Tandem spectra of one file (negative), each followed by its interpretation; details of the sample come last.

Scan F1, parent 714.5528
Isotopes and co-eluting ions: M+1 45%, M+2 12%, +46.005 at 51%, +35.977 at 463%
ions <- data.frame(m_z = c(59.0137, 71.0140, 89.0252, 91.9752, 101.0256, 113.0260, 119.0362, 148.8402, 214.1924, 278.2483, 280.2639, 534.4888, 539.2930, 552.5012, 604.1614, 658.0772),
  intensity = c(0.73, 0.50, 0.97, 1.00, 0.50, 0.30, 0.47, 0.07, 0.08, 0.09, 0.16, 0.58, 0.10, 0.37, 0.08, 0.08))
Ion C40H76NO9-, likely [M-H]- of C40H77NO9; structure open. RT = 8.5 min CE 27.5.
Assigned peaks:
59.0137 C2H3O2-
71.0140 C3H3O2-
89.0252 C3H5O3-
101.0256 C4H5O3-
119.0362 C4H7O4-
278.2483 C18H32NO-
280.2639 C18H34NO-
534.4888 C34H64NO3-
552.5012 C34H66NO4-

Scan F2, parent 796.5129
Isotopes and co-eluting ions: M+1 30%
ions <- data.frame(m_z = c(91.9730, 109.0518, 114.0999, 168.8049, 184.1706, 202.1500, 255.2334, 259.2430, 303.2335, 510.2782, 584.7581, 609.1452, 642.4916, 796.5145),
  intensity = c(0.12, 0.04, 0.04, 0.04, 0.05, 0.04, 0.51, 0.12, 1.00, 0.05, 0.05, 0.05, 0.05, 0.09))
Ion C43H75NO10P-, likely [M-H]- of C43H76NO10P; structure open. Likely class: Glycerophospholipids. RT = 8.5 min CE 27.5.
Assigned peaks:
109.0518 C3H9O4-
184.1706 C11H22NO-
255.2334 C16H31O2-
259.2430 C19H31-
303.2335 C20H31O2-
642.4916 C36H69NO6P-
796.5145 C43H75NO10P- (precursor)

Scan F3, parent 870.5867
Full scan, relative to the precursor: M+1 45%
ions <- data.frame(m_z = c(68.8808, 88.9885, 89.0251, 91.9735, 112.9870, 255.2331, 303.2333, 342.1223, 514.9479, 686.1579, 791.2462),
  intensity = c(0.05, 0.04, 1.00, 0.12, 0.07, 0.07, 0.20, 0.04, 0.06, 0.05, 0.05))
Best ion formula, uncertain: C47H85NO11P-. This ion alone may not settle the call. RT = 8.8 min CE 27.5.
Assigned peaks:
88.9885 C2HO4-
89.0251 C3H5O3-
255.2331 C16H31O2-
303.2333 C20H31O2-
342.1223 C15H20NO8-

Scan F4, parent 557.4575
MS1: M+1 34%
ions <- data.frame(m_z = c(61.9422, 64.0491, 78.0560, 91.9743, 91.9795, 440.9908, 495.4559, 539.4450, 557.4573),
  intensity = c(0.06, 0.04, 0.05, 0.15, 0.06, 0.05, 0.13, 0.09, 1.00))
Best ion formula, uncertain: C36H61O4-. The call may need more than this one scan. RT = 8.7 min CE 27.5.

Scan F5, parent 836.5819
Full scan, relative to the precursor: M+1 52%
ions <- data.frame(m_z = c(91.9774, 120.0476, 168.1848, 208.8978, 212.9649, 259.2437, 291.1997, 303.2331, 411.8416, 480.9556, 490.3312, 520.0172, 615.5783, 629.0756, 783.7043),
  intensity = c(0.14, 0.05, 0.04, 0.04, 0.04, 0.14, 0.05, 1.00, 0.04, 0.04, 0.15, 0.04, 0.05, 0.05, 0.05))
A weak lead: PC O-38:6, C46H82NO7P, [M+HCOO]-. This scan alone may not settle the call. RT = 8.7 min CE 27.5.
Assigned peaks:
259.2437 C19H31-
303.2331 C20H31O2-
490.3312 C25H49NO6P-

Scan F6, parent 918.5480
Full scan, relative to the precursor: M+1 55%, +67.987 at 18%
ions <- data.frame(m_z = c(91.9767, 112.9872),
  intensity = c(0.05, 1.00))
The ion is C48H82NNaO12P-. This ion alone may not settle the call. RT = 8.5 min CE 27.5.

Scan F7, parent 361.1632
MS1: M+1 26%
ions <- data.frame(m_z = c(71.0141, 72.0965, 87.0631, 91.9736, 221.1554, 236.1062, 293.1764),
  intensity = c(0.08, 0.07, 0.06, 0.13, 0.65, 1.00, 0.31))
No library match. Tentative formulas, best first: C20H25O6-, score 0.30. Small ions: 71.0141 C3H3O2-. RT = 8.6 min CE 27.5.

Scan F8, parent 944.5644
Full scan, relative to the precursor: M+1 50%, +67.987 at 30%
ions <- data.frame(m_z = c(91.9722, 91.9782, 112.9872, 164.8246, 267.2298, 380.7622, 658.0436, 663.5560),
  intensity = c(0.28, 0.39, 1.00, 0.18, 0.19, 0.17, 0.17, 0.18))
The ion is C50H84NNaO12P-. This ion alone may not settle the call. RT = 8.7 min CE 27.5.

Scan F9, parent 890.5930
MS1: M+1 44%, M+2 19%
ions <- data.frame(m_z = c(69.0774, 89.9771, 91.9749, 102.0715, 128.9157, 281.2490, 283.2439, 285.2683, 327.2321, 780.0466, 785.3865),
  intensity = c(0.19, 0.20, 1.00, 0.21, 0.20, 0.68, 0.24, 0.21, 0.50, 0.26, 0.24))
The ion is C50H85NO10P-. Likely class: Glycerophospholipids. RT = 8.6 min CE 27.5.
Assigned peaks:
281.2490 C18H33O2-
283.2439 C21H31-

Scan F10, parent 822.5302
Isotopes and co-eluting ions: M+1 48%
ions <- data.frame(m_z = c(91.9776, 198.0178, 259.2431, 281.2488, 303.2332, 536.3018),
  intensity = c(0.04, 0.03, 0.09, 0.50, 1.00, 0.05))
Probably PS 39:5, C45H78NO10P, as [M-H]-. RT = 8.7 min CE 27.5.
Assigned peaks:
259.2431 C19H31-
281.2488 C18H33O2-
303.2332 C20H31O2-
536.3018 C25H47NO9P-

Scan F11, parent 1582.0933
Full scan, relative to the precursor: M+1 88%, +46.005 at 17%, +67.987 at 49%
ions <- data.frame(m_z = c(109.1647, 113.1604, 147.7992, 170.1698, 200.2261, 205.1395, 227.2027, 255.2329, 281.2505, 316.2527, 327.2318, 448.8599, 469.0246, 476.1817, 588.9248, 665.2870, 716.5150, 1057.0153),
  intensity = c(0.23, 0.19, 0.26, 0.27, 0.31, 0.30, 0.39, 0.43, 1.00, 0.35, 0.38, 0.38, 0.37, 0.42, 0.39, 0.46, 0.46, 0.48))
A weak lead: PE 40:6, C45H78NO8P, [2M-H]-. This ion alone may not settle the call. RT = 8.6 min CE 27.5.
Assigned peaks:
227.2027 C14H27O2-
255.2329 C16H31O2-
281.2505 C18H33O2-

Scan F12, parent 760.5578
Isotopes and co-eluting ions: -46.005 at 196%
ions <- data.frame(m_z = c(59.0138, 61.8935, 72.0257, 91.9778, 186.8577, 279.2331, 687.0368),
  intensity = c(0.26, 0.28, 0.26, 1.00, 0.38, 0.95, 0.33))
Best ion formula, uncertain: C41H78NO11-. This ion alone may not settle the call. Much of the strong signal is not assigned to this ion. RT = 8.5 min CE 27.5.

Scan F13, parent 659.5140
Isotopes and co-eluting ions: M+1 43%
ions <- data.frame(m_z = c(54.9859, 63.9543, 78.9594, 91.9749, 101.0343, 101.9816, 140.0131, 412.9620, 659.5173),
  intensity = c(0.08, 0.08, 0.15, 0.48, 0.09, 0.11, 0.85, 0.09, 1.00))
Probably PE-Cer 34:1;O2, C36H73N2O6P, as [M-H]-. RT = 8.7 min CE 27.5.
Assigned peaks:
78.9594 O3P-
140.0131 C2H7NO4P-
659.5173 C36H72N2O6P- (precursor)

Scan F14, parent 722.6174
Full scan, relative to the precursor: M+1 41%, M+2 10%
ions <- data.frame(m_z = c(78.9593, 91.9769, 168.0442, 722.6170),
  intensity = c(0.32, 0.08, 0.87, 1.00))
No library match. Tentative formulas, best first: C39H85N3O6P-, score 0.35. RT = 8.7 min CE 27.5.

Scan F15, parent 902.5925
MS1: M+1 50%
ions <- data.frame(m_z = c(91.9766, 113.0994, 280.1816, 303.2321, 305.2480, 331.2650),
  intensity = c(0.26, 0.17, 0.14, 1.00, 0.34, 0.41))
Ion C51H85NO10P-, likely [M+HCOO]- of C50H84NO8P; structure open. Likely class: Glycerophospholipids. RT = 8.6 min CE 27.5.
Assigned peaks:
303.2321 C20H31O2-
305.2480 C20H33O2-
331.2650 C22H35O2-

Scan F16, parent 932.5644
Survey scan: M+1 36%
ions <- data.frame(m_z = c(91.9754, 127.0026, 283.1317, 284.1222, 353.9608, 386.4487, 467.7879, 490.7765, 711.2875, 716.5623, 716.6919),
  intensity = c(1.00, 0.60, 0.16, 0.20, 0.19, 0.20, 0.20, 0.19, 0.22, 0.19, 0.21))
Best ion formula, uncertain: C49H84NNaO12P-. This ion alone may not settle the call. RT = 8.4 min CE 27.5.
Assigned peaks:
127.0026 C3H4NaO4-

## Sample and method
Acquired on: Thermo Q Exactive Orbitrap
This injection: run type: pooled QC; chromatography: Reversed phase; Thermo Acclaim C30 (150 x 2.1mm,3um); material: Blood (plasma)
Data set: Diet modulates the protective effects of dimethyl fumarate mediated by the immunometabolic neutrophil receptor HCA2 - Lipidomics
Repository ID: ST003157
